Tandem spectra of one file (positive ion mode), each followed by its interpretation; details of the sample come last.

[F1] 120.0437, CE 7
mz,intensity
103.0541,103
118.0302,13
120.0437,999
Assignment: Composition C7H6NO+; not identified further. Another ion of the same compound would help confirm this. The spectrum may be mixed. Eluted at 1.7 min.

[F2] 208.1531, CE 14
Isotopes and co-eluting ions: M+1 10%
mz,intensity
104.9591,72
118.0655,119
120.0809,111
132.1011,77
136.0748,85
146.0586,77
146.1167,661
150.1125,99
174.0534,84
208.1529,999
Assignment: Best ion formula, uncertain: C9H22NO4+. Confidence 0.63. Eluted at 1.7 min.
Annotated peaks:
  208.1529 = precursor
  146.1167 = C7H16NO2+ loss of C2H6O2
  132.1011 = C6H14NO2+ loss of C3H8O2
  120.0809 = C8H10N+ loss of CH12O4

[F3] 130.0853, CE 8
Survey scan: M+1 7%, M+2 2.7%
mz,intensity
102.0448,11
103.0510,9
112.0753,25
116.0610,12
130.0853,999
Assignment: C6H12NO2+; most likely C6H11NO2 as [M+H]+. No structure assigned. Eluted at 1.8 min.

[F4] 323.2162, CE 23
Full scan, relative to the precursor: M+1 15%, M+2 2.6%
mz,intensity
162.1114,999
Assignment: Best ion formula, uncertain: C14H31N2O6+. Confidence 0.64. Eluted at 1.8 min.
Annotated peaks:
  162.1114 = C7H16NO3+

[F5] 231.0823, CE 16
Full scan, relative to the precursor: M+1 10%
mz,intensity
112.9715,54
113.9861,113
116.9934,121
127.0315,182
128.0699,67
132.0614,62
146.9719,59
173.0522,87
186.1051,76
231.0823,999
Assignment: Unassigned. Eluted at 1.8 min.

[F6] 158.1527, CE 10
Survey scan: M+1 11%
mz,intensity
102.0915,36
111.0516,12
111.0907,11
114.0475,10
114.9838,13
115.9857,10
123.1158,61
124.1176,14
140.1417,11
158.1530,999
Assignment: Best ion formula, uncertain: C9H20NO+. Confidence 0.81. Eluted at 1.8 min.
Annotated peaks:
  158.1530 = precursor
  140.1417 = C9H18N+ loss of H2O
  123.1158 = C9H15+ loss of H2O + NH3
  102.0915 = C5H12NO+ loss of C4H8

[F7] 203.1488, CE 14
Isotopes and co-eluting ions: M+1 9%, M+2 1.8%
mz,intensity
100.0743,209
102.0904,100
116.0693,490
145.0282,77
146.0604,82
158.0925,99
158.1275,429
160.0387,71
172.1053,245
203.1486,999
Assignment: Best ion formula, uncertain: C8H19N4O2+. Likely class: Carboxylic acids and derivatives. Confidence 0.87. Eluted at 1.9 min.
Annotated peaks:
  203.1486 = precursor
  158.1275 = C7H16N3O+ loss of CH3NO
  116.0693 = C5H10NO2+ loss of C3H9N3
  102.0904 = C5H12NO+
  100.0743 = C5H10NO+
Structure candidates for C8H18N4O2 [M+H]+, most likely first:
  Symmetric dimethylarginine, CN=C(NC)NCCCC(N)C(=O)O, p=0.25
  N,N-dimethylarginine, [H]N=C(NCCCC(N)C(=O)O)N(C)C, p=0.03
  something else, p=0.72

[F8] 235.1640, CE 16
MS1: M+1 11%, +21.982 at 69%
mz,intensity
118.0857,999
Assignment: Composition C10H23N2O4+; not identified further. Confidence 0.97. Eluted at 1.9 min.
Annotated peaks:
  118.0857 = C5H12NO2+

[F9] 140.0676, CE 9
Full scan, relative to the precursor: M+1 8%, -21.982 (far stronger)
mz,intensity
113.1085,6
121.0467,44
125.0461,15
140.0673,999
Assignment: Best ion formula, uncertain: C5H11NNaO2+. Another ion of the same compound would help confirm this. Eluted at 1.9 min.

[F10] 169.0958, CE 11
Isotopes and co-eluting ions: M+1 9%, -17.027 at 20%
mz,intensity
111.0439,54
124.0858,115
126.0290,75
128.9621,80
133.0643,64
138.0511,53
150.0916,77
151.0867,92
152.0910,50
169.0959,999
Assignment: Best ion formula, uncertain: C8H13N2O2+. Eluted at 1.9 min.

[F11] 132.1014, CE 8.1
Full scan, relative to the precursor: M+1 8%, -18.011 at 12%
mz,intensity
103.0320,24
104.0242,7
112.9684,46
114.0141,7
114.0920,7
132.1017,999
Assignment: Best ion formula, uncertain: C6H14NO2+. Eluted at 2.0 min.

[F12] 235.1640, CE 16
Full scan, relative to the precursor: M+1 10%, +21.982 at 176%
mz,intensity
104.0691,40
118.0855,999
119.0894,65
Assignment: Composition C10H23N2O4+; not identified further. A better scan would help confirm this. Confidence 0.94. Eluted at 2.1 min.
Annotated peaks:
  118.0855 = C5H12NO2+
  104.0691 = C4H10NO2+

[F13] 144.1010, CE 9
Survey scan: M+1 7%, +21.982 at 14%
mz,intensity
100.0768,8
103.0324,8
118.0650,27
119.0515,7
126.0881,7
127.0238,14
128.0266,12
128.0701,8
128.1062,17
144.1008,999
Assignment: Best ion formula, uncertain: C7H14NO2+. Eluted at 2.3 min.

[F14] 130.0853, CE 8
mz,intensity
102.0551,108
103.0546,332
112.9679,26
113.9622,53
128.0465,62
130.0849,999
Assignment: Composition C6H12NO2+; not identified further. The spectrum may be mixed. Eluted at 2.3 min.

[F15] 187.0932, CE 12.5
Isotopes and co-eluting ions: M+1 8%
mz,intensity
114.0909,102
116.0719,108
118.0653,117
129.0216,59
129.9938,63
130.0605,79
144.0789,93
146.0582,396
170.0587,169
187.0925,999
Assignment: Small ions: 114.0909 C6H12NO+. Eluted at 2.4 min.

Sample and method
Organism: Homo sapiens
Mass spectrometer: Agilent 6550 QTOF
Run details: method: RPLC positive mode; material: follicular fluid; fertility status: Control; sample source: Follicular fluid
Dataset: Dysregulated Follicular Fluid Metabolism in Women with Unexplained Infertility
